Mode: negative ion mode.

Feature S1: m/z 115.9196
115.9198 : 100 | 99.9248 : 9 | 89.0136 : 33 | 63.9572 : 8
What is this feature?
Likely inorganic or metal-containing ion. A better scan would help confirm this. Confidence 0.78. RT = 62 s Energy setting: 30.

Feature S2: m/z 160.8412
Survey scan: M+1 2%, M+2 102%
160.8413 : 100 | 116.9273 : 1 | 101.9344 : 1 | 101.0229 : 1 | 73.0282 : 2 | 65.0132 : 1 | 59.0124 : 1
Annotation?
Likely inorganic or metal-containing ion. A better scan would help confirm this. Confidence 0.78. RT = 59 s Energy setting: 30.

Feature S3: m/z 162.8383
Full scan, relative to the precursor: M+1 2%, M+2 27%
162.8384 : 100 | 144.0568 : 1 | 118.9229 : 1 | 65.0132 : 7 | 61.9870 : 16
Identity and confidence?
Likely inorganic or metal-containing ion. A better scan would help confirm this. Confidence 0.78. RT = 59 s Energy setting: 30.

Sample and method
Species: Arabidopsis thaliana
MS platform: Thermo Q Exactive HF hybrid Orbitrap
Method: HILIC amide, negative mode
Material: plant tissue
Data set: Arabidopsis Nit1 knockout metabolomics
Repository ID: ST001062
